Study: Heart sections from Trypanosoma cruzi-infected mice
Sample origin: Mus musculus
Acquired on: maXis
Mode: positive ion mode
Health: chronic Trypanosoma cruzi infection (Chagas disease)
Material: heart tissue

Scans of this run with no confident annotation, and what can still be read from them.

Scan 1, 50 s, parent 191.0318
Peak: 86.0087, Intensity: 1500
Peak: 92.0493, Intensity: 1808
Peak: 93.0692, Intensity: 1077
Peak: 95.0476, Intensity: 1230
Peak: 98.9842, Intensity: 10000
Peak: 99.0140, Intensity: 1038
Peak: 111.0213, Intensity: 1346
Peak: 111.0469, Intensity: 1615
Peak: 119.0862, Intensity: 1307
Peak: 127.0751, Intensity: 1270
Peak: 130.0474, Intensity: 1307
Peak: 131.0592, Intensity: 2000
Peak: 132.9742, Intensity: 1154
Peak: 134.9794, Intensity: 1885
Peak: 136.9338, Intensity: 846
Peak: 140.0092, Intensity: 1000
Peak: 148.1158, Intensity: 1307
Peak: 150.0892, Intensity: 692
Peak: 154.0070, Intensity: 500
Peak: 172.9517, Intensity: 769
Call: Best ion formula, uncertain: C3H12O7P+. Another ion of the same compound would help confirm this. Some main peaks are unassigned, so the spectrum may be mixed.

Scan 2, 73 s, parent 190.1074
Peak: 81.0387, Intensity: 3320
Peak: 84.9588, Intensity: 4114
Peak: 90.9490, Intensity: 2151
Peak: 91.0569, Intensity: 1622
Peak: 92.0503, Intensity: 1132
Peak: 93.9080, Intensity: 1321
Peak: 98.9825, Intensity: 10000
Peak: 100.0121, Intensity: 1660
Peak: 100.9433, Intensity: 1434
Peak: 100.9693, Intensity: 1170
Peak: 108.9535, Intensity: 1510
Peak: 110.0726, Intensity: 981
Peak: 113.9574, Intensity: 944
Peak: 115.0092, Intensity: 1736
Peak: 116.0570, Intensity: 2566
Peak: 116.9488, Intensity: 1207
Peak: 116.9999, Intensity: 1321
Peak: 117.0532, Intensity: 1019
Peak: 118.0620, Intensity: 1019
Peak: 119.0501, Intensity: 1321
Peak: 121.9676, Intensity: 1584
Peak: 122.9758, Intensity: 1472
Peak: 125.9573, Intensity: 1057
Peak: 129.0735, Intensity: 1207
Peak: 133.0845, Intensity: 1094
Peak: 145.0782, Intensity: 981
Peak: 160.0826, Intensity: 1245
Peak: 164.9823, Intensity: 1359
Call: Fragments with one fitting formula: 117.0532 C5H9O3+. No formula scored well. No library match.

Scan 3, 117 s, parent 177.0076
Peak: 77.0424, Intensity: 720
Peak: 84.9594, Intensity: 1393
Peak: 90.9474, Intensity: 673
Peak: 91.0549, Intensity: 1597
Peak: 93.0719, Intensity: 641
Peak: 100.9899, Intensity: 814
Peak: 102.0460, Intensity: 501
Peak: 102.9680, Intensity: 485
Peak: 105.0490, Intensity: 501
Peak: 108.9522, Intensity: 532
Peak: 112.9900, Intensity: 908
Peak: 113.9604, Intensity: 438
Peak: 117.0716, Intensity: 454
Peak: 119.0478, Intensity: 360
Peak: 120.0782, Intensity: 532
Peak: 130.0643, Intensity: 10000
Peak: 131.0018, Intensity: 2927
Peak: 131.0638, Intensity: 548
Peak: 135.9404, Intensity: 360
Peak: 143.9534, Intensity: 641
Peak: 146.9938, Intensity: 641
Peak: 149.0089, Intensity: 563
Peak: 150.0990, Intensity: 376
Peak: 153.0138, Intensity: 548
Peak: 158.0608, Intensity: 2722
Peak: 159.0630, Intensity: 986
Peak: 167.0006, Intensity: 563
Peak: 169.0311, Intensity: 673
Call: Precursor loses CH2O2 to 131.0018. No formula scored well. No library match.

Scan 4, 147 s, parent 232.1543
Peak: 79.0526, Intensity: 711 C6H7+
Peak: 81.0711, Intensity: 1109 C6H9+
Peak: 83.0479, Intensity: 1527 C5H7O+
Peak: 91.0533, Intensity: 1067 C7H7+
Peak: 93.0696, Intensity: 1234 C7H9+
Peak: 97.0279, Intensity: 900 C5H5O2+
Peak: 104.0676, Intensity: 753
Peak: 105.0702, Intensity: 1276 C8H9+
Peak: 106.9164, Intensity: 1046
Peak: 109.0970, Intensity: 1925
Peak: 111.0442, Intensity: 920 C6H7O2+
Peak: 121.0653, Intensity: 753 C8H9O+
Peak: 122.0953, Intensity: 900 C8H12N+
Peak: 123.0465, Intensity: 1004
Peak: 128.0315, Intensity: 711
Peak: 136.1170, Intensity: 2072
Peak: 137.0981, Intensity: 963
Peak: 148.0727, Intensity: 690
Peak: 154.1234, Intensity: 10000 C9H16NO+ (loss of C2H6O3)
Peak: 155.1257, Intensity: 983
Peak: 156.1358, Intensity: 879
Peak: 159.0733, Intensity: 858
Peak: 168.1396, Intensity: 816 C10H18NO+ (loss of CH2O2 + H2O)
Peak: 172.1314, Intensity: 1548 C9H18NO2+ (loss of C2H4O2)
Peak: 186.1477, Intensity: 6045 C10H20NO2+ (loss of CH2O2)
Peak: 187.1098, Intensity: 732
Peak: 197.0616, Intensity: 732
Peak: 232.1523, Intensity: 2532 C11H22NO4+ (precursor)
Call: Best ion formula, uncertain: C11H22NO4+.

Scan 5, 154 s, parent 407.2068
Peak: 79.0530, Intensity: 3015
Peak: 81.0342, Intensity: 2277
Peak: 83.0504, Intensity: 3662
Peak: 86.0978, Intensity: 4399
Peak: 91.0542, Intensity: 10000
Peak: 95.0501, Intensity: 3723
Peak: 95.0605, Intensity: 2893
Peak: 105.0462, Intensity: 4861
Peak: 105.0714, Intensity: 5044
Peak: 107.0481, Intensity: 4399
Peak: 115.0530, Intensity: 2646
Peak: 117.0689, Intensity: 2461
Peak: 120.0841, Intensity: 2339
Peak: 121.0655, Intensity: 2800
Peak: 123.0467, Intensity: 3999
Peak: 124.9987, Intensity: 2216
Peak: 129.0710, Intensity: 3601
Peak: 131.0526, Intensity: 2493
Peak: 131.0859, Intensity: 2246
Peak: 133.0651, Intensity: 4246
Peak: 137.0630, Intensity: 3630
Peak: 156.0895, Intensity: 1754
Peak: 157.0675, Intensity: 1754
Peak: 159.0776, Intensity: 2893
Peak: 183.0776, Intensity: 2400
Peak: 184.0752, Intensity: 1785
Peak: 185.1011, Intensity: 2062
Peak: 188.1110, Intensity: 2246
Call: Fragments with one fitting formula: 131.0859 C10H11+, 95.0605 C5H7N2+, 86.0978 C5H12N+, 83.0504 C5H7O+. No formula scored well. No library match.

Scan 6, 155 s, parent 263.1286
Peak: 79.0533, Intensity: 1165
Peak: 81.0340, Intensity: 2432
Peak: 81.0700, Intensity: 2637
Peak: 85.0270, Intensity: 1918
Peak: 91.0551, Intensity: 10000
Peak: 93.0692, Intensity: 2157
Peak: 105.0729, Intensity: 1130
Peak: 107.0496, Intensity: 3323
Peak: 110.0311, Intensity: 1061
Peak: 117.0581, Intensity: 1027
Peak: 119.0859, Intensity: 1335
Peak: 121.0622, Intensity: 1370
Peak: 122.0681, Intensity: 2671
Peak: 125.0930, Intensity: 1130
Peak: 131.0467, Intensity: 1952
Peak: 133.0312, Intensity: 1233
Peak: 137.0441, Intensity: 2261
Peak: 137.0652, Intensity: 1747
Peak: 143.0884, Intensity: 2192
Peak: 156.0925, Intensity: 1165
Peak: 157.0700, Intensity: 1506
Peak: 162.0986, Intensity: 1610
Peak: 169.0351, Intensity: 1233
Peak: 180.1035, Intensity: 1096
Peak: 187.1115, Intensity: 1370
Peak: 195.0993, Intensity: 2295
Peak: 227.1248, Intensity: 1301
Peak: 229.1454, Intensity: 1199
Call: Likely formula C15H18O4 ([M+H]+, ion C15H19O4+). Some main peaks are unassigned, so the spectrum may be mixed.

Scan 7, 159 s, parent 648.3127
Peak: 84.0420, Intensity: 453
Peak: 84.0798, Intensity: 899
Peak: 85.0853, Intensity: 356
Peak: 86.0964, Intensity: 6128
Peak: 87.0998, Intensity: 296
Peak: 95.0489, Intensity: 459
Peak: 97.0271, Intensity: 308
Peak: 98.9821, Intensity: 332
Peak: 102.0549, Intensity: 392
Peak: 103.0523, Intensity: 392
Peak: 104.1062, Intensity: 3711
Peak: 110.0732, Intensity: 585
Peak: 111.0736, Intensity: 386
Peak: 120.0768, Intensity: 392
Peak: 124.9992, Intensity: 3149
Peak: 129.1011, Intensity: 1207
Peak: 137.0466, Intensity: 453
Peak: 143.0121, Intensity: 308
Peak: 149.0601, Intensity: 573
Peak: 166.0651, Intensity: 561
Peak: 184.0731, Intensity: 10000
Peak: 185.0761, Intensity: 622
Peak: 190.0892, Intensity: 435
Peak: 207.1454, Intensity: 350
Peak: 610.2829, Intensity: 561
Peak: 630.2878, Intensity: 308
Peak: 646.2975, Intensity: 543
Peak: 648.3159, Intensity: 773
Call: Fragments with one fitting formula: 104.1062 C5H14NO+, 86.0964 C5H12N+, 84.0798 C5H10N+. Commonly read as 104.1062 (choline), though other structures fit. No formula scored well. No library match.

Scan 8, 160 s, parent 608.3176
Peak: 79.0534, Intensity: 483 C6H7+
Peak: 81.0708, Intensity: 608 C6H9+
Peak: 85.0408, Intensity: 261
Peak: 86.0964, Intensity: 3442 C5H12N+
Peak: 93.0697, Intensity: 304
Peak: 98.9832, Intensity: 603 H4O4P+
Peak: 104.1065, Intensity: 3062 C5H14NO+
Peak: 115.0562, Intensity: 271
Peak: 117.0702, Intensity: 277
Peak: 124.9996, Intensity: 3328 C2H6O4P+
Peak: 129.0535, Intensity: 288
Peak: 129.1007, Intensity: 353
Peak: 155.0077, Intensity: 315
Peak: 170.0686, Intensity: 271
Peak: 172.0856, Intensity: 282
Peak: 179.1107, Intensity: 271
Peak: 184.0725, Intensity: 10000 C5H15NO4P+
Peak: 185.0726, Intensity: 635
Peak: 192.0764, Intensity: 255
Peak: 209.0220, Intensity: 293
Peak: 258.1110, Intensity: 358
Peak: 311.0866, Intensity: 315
Peak: 502.2163, Intensity: 244
Peak: 590.3095, Intensity: 326
Peak: 592.3236, Intensity: 353
Peak: 593.3880, Intensity: 288
Peak: 606.3032, Intensity: 391
Peak: 608.3178, Intensity: 684 C28H51NO11P+ (precursor)
Call: Likely formula C28H50NO11P ([M+H]+, ion C28H51NO11P+).
Possible structures for C28H50NO11P [M+H]+ (probability): 2-(prostaglandin G2)-glycero-3-phosphocholine, CCCCCC(C=CC1C2CC(OO2)C1CC=CCCCC(=O)OC(CO)COP(=O)([O-])OCC[N+](C)(C)C)OO: 44%; not listed: 56%

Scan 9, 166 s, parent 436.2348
Peak: 79.0536, Intensity: 9805 C6H7+
Peak: 81.0343, Intensity: 9268 C5H5O+
Peak: 81.0683, Intensity: 4402 C6H9+
Peak: 84.0460, Intensity: 3591
Peak: 91.0535, Intensity: 5752 C7H7+
Peak: 93.0681, Intensity: 4941
Peak: 95.0490, Intensity: 2625 C6H7O+
Peak: 97.0344, Intensity: 3281
Peak: 105.0385, Intensity: 4285
Peak: 105.0712, Intensity: 3013 C8H9+
Peak: 107.0490, Intensity: 10000 C7H7O+
Peak: 107.0868, Intensity: 2471 C8H11+
Peak: 111.0456, Intensity: 2703 C6H7O2+
Peak: 115.0549, Intensity: 2703 C9H7+
Peak: 117.0684, Intensity: 4092 C9H9+
Peak: 121.0636, Intensity: 3127 C8H9O+
Peak: 123.0799, Intensity: 2896 C8H11O+
Peak: 131.0861, Intensity: 2471 C10H11+
Peak: 138.0196, Intensity: 4866
Peak: 141.0680, Intensity: 4827
Peak: 147.0770, Intensity: 3745
Peak: 155.0619, Intensity: 2510
Peak: 155.0846, Intensity: 3013 C12H11+
Peak: 157.0626, Intensity: 4980
Peak: 159.0814, Intensity: 3474 C11H11O+
Peak: 164.0356, Intensity: 2781 C8H6NO3+
Peak: 171.0823, Intensity: 2742
Peak: 190.0940, Intensity: 2625
Call: Best ion formula, uncertain: C23H34NO7+.

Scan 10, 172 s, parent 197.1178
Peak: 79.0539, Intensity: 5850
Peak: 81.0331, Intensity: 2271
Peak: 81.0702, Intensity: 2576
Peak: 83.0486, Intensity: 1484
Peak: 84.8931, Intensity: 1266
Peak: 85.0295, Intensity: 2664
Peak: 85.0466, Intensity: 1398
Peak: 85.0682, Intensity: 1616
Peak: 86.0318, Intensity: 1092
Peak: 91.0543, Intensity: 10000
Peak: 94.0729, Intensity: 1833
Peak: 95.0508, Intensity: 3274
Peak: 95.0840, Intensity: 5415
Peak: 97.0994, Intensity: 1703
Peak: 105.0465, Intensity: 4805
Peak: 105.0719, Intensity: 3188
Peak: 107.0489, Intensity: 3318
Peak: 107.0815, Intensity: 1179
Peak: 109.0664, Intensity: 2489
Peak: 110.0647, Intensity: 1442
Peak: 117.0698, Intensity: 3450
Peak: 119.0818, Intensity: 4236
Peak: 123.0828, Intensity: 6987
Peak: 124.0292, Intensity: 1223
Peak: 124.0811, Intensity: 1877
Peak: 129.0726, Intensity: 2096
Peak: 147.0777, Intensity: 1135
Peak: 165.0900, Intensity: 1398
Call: The ion is C11H17O3+. Some main peaks are unassigned, so the spectrum may be mixed.

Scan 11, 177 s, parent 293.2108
Peak: 79.0555, Intensity: 5205 C6H7+
Peak: 81.0344, Intensity: 3105 C5H5O+
Peak: 81.0675, Intensity: 2269
Peak: 83.0478, Intensity: 1542 C5H7O+
Peak: 91.0547, Intensity: 10000 C7H7+
Peak: 93.0710, Intensity: 4197 C7H9+
Peak: 95.0508, Intensity: 4412
Peak: 95.0864, Intensity: 3491 C7H11+
Peak: 97.1028, Intensity: 1692
Peak: 103.0546, Intensity: 1135 C8H7+
Peak: 105.0441, Intensity: 1885
Peak: 107.0474, Intensity: 2227 C7H7O+
Peak: 107.0844, Intensity: 3147 C8H11+
Peak: 113.1006, Intensity: 1242
Peak: 121.0640, Intensity: 2676 C8H9O+
Peak: 121.0980, Intensity: 1178
Peak: 131.0847, Intensity: 1371 C10H11+
Peak: 133.0594, Intensity: 1263
Peak: 141.0716, Intensity: 1564
Peak: 142.0770, Intensity: 1499
Peak: 143.0830, Intensity: 1349
Peak: 149.0956, Intensity: 1242 C10H13O+
Peak: 151.1092, Intensity: 3213
Peak: 159.1174, Intensity: 1392 C12H15+
Peak: 181.1217, Intensity: 1178 C11H17O2+
Peak: 225.1507, Intensity: 1842
Peak: 291.1931, Intensity: 1670
Peak: 293.2125, Intensity: 4712 C18H29O3+ (precursor)
Call: Best ion formula, uncertain: C18H29O3+.

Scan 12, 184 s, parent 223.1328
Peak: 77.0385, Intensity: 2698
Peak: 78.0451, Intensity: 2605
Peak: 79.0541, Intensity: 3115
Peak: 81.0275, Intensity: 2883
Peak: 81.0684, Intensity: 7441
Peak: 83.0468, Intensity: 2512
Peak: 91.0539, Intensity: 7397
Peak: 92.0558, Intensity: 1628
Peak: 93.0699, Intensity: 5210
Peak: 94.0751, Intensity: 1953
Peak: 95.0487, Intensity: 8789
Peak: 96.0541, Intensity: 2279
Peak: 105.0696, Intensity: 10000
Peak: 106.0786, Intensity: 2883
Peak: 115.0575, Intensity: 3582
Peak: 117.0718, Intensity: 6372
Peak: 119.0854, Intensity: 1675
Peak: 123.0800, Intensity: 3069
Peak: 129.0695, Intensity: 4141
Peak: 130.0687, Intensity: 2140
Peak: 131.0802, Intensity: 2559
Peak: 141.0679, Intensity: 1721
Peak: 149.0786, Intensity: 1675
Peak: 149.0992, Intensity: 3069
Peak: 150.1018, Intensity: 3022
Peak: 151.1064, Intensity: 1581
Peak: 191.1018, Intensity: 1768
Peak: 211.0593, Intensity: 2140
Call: The ion is C13H19O3+.

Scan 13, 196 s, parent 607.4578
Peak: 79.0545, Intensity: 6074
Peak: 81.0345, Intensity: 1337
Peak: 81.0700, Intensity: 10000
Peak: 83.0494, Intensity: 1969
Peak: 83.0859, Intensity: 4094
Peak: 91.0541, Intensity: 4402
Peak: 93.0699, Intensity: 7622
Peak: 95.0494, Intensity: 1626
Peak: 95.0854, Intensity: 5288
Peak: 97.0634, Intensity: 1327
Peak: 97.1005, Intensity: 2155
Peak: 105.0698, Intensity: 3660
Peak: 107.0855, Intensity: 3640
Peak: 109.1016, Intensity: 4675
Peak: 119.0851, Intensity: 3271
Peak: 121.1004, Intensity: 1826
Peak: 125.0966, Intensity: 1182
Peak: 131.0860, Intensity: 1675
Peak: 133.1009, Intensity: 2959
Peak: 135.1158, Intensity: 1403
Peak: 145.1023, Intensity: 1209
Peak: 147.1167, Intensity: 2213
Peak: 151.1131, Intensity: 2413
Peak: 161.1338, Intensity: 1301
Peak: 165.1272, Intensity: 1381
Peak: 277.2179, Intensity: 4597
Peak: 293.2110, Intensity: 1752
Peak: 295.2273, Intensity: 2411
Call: Fragments with one fitting formula: 151.1131 C10H15O+, 131.0860 C10H11+, 109.1016 C8H13+, 97.1005 C7H13+, 83.0859 C6H11+, 81.0700 C6H9+, 79.0545 C6H7+. Candidate ion formulas, none certain: C36H63O7+, score 0.42. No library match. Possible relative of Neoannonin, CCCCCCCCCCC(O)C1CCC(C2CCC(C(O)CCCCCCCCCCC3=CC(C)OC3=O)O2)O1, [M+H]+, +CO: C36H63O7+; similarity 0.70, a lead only.

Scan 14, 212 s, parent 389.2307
Peak: 79.0533, Intensity: 5928 C6H7+
Peak: 81.0327, Intensity: 2107 C5H5O+
Peak: 81.0695, Intensity: 5063 C6H9+
Peak: 83.0486, Intensity: 1191 C5H7O+
Peak: 83.0854, Intensity: 1885 C6H11+
Peak: 91.0535, Intensity: 5103 C7H7+
Peak: 95.0877, Intensity: 1519
Peak: 97.0654, Intensity: 1335 C6H9O+
Peak: 105.0454, Intensity: 2539
Peak: 105.0686, Intensity: 2212 C8H9+
Peak: 107.0487, Intensity: 1125 C7H7O+
Peak: 109.0659, Intensity: 1898 C7H9O+
Peak: 111.0441, Intensity: 955 C6H7O2+
Peak: 117.0688, Intensity: 3325 C9H9+
Peak: 119.0850, Intensity: 1034 C9H11+
Peak: 128.0631, Intensity: 1715
Peak: 129.0692, Intensity: 2278 C10H9+
Peak: 131.0881, Intensity: 1335
Peak: 136.0821, Intensity: 995
Peak: 142.0749, Intensity: 1113
Peak: 143.0855, Intensity: 1060 C11H11+
Peak: 145.1029, Intensity: 2737
Peak: 147.1157, Intensity: 1361 C11H15+
Peak: 154.0748, Intensity: 969
Peak: 173.1329, Intensity: 1113 C13H17+
Peak: 277.2132, Intensity: 1256 C18H29O2+
Peak: 387.2140, Intensity: 5957
Peak: 389.2316, Intensity: 10000 C23H33O5+ (precursor)
Call: Best ion formula, uncertain: C23H33O5+. A better scan would help confirm this.

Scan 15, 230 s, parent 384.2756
Peak: 79.0547, Intensity: 3667 C6H7+
Peak: 81.0343, Intensity: 4629 C5H5O+
Peak: 81.0704, Intensity: 10000 C6H9+
Peak: 85.1040, Intensity: 1852
Peak: 91.0527, Intensity: 7002 C7H7+
Peak: 93.0703, Intensity: 6294 C7H9+
Peak: 97.0313, Intensity: 1593
Peak: 97.1026, Intensity: 3186 C7H13+
Peak: 105.0700, Intensity: 4443 C8H9+
Peak: 107.0513, Intensity: 2778
Peak: 107.0863, Intensity: 2556 C8H11+
Peak: 109.1026, Intensity: 3296 C8H13+
Peak: 117.0683, Intensity: 3999 C9H9+
Peak: 119.0835, Intensity: 2222
Peak: 121.1025, Intensity: 1852 C9H13+
Peak: 123.0803, Intensity: 3296 C8H11O+
Peak: 123.1061, Intensity: 1741
Peak: 129.0716, Intensity: 2371
Peak: 131.0857, Intensity: 2444 C10H11+
Peak: 141.0722, Intensity: 1519
Peak: 143.0841, Intensity: 1888 C11H11+
Peak: 147.0760, Intensity: 2000
Peak: 147.1194, Intensity: 1555
Peak: 151.1144, Intensity: 3408
Peak: 160.1291, Intensity: 1815
Peak: 185.1232, Intensity: 2371
Peak: 265.2211, Intensity: 1704
Peak: 293.2118, Intensity: 7852 C18H29O3+ (loss of C3H9NO2)
Call: Best ion formula, uncertain: C21H38NO5+.
